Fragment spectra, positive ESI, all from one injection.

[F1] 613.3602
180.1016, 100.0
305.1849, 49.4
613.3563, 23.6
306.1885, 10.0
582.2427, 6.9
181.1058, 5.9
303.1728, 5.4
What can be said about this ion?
Ion formula probably C33H49N4O7+. Retention 4.5 min.
Peak assignments: 180.1016 C10H14NO2+ | 305.1849 C17H25N2O3+ | 613.3563 C33H49N4O7+ precursor

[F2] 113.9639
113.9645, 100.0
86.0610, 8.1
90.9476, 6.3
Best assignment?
Likely iron adduct ion: FeC2H4NO+. A better scan would help confirm this. Retention 4.5 min.

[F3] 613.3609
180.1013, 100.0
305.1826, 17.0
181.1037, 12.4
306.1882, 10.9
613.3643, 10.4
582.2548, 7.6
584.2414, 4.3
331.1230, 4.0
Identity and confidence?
Ion formula probably C33H49N4O7+. Retention 4.5 min.
Peak assignments: 180.1013 C10H14NO2+ | 331.1230 C24H15N2+ | 613.3643 C33H49N4O7+ precursor

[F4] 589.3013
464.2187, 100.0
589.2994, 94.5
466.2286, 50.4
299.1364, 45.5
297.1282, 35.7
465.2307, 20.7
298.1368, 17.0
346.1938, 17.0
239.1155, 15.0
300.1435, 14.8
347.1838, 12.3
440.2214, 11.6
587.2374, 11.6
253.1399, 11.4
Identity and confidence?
Ion C33H41N4O6+, likely [M+H]+ of C33H40N4O6; structure open. A better scan would help confirm this. Retention 4.5 min.
Peak assignments: 239.1155 C12H17NO4+• | 253.1399 C9H21N2O6+ | 299.1364 C14H21NO6+• | 300.1435 C14H22NO6+ | 347.1838 C20H27O5+ | 440.2214 C29H30NO3+ | 589.2994 C33H41N4O6+ precursor
Possible structures for C33H40N4O6 [M+H]+ (probability): C=CC1=C(C)C(CC2=NC(=Cc3[nH]c(CC4NC(=O)C(C)=C4CC)c(C)c3CCC(=O)O)C(CCC(=O)O)=C2C)NC1=O (0.31) | C=CC1=C(C)C(=O)NC1CC1=NC(=Cc2[nH]c(CC3NC(=O)C(CC)=C3C)c(C)c2CCC(=O)O)C(CCC(=O)O)=C1C (0.03) | none of these (0.66)

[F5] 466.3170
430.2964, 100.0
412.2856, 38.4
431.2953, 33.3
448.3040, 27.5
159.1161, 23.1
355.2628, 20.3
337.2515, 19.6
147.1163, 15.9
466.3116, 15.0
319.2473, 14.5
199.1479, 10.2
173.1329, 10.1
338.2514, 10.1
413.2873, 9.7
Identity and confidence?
Ion formula C26H44NO6+; adduct and structure open. Retention 4.5 min.

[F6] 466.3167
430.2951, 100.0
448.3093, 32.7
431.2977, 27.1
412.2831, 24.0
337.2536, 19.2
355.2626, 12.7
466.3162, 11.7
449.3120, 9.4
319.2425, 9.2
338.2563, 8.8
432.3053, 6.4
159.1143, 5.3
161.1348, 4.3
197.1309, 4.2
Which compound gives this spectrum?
Tentatively glycohyocholic acid, CC(CCC(=O)NCC(=O)O)C1CCC2C3C(O)C(O)C4CC(O)CCC4(C)C3CCC12C or a related isomer (C26H43NO6, [M+H]+). Likely class: Steroids and steroid derivatives. Retention 4.5 min.
Peak assignments: 319.2425 C24H31+ | 355.2626 C24H35O2+ | 412.2831 C26H38NO3+ | 430.2951 C26H40NO4+ | 466.3162 C26H44NO6+ precursor

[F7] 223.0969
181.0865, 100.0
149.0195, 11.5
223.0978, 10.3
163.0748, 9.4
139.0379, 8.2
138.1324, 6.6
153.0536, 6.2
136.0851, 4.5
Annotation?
Ion formula C12H15O4+; adduct and structure open. A better scan would help confirm this. Retention 4.5 min.
Peak assignments: 139.0379 C7H7O3+ | 153.0536 C8H9O3+ | 163.0748 C10H11O2+ | 181.0865 C10H13O3+ | 223.0978 C12H15O4+ precursor
Possible structures for C12H16O5 [M+H-H2O]+ (probability): CMPF, CCCc1oc(CCC(=O)O)c(C(=O)O)c1C (0.30) | none of these (0.70)

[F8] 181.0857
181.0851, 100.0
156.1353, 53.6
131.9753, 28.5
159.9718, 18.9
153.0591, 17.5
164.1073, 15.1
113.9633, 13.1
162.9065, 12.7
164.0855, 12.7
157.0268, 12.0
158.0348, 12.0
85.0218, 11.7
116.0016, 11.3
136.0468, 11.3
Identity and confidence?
Ion formula C10H13O3+; adduct and structure open. A better scan would help confirm this. Much of the strong signal is not assigned to this ion. Retention 4.5 min.

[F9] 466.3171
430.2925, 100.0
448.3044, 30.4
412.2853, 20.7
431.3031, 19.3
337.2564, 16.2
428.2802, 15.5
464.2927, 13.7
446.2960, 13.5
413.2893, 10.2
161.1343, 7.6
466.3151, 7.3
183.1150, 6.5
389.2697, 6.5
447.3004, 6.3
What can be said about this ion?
Ion formula C26H44NO6+; adduct and structure open. Retention 4.6 min.

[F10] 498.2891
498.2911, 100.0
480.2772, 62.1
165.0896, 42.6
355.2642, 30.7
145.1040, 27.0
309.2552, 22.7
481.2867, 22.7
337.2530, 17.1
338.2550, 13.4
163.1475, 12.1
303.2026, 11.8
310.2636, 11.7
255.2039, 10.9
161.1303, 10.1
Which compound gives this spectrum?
Mass differences fit H2O to 480.2772. Fragments with one fitting formula: 163.1475 C12H19+. Retention 4.6 min.

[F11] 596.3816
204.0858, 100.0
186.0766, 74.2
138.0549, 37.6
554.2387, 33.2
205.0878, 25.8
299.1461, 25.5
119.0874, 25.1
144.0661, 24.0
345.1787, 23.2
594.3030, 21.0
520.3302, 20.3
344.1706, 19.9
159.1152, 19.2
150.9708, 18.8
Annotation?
Ion formula probably C32H54NO9+. A better scan would help confirm this. Retention 4.6 min.

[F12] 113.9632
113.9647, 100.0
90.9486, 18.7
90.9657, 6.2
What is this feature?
Likely iron adduct ion: FeC2H4NO+. A better scan would help confirm this. Retention 4.6 min.

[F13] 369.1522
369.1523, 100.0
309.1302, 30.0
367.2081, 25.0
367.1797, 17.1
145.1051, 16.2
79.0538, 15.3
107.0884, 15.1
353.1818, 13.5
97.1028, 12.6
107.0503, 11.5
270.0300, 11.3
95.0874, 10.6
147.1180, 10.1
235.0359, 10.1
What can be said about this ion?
Ion formula probably C16H26NaO8+. Retention 4.6 min.

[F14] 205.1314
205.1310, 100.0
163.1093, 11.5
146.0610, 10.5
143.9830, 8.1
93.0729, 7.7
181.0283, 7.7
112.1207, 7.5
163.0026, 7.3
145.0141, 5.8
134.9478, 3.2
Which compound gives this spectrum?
Ion formula C10H18N2NaO+; adduct and structure open. A better scan would help confirm this. Retention 4.6 min.

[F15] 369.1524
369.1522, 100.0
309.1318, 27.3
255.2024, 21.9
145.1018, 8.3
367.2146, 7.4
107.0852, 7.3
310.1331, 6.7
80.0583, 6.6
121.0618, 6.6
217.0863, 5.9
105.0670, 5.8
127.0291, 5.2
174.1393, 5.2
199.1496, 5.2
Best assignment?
Ion formula probably C16H26NaO8+. Retention 4.6 min.

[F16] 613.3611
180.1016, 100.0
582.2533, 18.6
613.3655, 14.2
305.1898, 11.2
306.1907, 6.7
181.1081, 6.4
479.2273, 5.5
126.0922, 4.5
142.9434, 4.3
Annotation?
Ion formula probably C33H49N4O7+. A better scan would help confirm this. Retention 4.6 min.
Peak assignments: 180.1016 C10H14NO2+ | 181.1081 C8H13N4O+ | 305.1898 C22H25O+ | 306.1907 C14H28NO6+ | 613.3655 C33H49N4O7+ precursor

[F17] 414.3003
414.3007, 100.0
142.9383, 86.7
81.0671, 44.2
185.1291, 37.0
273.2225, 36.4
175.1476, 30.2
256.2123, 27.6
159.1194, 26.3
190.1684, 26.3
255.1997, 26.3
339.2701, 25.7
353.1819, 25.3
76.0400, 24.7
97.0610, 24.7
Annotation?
Ion formula C26H40NO3+; adduct and structure open. A better scan would help confirm this. Much of the strong signal is not assigned to this ion. Retention 4.7 min.

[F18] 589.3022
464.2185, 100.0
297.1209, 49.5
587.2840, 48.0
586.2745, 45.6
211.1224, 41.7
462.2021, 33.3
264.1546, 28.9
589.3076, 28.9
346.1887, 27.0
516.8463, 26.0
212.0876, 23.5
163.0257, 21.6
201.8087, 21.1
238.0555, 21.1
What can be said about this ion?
Ion C33H41N4O6+, likely [M+H]+ of C33H40N4O6; structure open. A better scan would help confirm this. Retention 4.7 min.
Peak assignments: 211.1224 C14H15N2+ | 212.0876 C5H14N3O6+ | 264.1546 C10H22N3O5+ | 297.1209 C14H19NO6+• | 346.1887 C19H26N2O4+• | 462.2021 C26H28N3O5+ | 589.3076 C33H41N4O6+ precursor
Possible structures for C33H40N4O6 [M+H]+ (probability): C=CC1=C(C)C(CC2=NC(=Cc3[nH]c(CC4NC(=O)C(C)=C4CC)c(C)c3CCC(=O)O)C(CCC(=O)O)=C2C)NC1=O (0.31) | C=CC1=C(C)C(=O)NC1CC1=NC(=Cc2[nH]c(CC3NC(=O)C(CC)=C3C)c(C)c2CCC(=O)O)C(CCC(=O)O)=C1C (0.03) | none of these (0.66)

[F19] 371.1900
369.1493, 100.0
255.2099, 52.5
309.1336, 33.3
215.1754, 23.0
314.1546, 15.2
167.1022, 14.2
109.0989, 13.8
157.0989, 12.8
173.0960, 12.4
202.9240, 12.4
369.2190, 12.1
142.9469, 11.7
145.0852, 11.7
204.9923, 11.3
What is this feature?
Ion formula C19H31O5S+; adduct and structure open. A better scan would help confirm this. Much of the strong signal is not assigned to this ion. Retention 4.7 min.

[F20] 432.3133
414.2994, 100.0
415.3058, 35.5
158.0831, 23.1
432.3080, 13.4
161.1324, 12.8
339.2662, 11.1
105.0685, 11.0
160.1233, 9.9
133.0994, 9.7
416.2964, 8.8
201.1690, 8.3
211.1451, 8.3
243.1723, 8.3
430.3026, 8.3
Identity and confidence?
Fragments with one fitting formula: 161.1324 C12H17+. Retention 4.7 min.

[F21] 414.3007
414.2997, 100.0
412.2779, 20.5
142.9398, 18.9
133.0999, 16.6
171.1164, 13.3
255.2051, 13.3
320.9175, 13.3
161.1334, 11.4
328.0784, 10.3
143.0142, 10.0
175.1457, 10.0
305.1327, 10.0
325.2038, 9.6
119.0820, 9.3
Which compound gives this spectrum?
Ion formula probably C26H40NO3+. Retention 4.7 min.

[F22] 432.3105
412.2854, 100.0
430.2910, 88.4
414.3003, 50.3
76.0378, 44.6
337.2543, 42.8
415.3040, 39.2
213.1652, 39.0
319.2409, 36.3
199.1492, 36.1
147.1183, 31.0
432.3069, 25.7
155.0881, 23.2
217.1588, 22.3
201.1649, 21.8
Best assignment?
Ion formula C26H42NO4+; adduct and structure open. Retention 4.7 min.

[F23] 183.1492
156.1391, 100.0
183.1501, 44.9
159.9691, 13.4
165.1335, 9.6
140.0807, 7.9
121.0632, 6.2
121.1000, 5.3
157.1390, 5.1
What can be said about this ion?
Ion formula C10H19N2O+; adduct and structure open. A better scan would help confirm this. Retention 4.8 min.

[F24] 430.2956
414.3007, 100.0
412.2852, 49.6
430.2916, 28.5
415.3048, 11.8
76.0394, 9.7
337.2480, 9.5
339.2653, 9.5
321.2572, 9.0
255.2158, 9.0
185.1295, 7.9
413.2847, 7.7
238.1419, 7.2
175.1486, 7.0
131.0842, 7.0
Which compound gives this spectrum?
Ion formula C26H40NO4+; adduct and structure open. Retention 4.8 min.

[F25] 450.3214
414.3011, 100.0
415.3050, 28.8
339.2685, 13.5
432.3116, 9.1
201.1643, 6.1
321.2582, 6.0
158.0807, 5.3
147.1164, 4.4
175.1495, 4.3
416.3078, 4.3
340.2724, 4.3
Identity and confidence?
Ion formula C26H44NO5+; adduct and structure open. Retention 4.8 min.

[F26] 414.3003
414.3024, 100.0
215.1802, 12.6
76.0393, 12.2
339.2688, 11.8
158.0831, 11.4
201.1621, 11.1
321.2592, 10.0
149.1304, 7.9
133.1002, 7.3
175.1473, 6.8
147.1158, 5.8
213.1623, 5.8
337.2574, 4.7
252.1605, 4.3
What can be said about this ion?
Fragments with one fitting formula: 76.0393 C2H6NO2+. Retention 4.8 min.

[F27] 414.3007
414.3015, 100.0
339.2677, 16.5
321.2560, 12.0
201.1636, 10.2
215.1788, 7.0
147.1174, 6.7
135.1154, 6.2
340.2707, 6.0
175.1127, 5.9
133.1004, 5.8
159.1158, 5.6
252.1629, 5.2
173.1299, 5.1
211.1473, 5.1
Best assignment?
Ion formula C26H40NO3+; adduct and structure open. May be an in-source fragment. Retention 4.8 min.

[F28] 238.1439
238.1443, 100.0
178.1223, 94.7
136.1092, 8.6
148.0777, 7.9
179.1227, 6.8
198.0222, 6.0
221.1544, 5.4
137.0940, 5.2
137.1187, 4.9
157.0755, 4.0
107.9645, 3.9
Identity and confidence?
Ion C13H20NO3+, likely [M+H]+ of C13H19NO3; structure open. A better scan would help confirm this. Retention 4.8 min.
Peak assignments: 178.1223 C11H16NO+ | 238.1443 C13H20NO3+ precursor

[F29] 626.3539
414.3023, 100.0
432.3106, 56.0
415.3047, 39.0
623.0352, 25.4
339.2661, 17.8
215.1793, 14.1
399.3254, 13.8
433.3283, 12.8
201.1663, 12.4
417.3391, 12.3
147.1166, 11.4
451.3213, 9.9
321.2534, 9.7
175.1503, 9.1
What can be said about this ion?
Ion C32H52NO11+, likely [M+H]+ of C32H51NO11; structure open. Retention 4.8 min.

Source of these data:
Organism: Homo sapiens
Acquired on: maXis 4G
Preparation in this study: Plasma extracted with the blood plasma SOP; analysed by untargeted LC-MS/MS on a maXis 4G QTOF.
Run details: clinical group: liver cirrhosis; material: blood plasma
Title: Nobel twin study blood plasma
Accession: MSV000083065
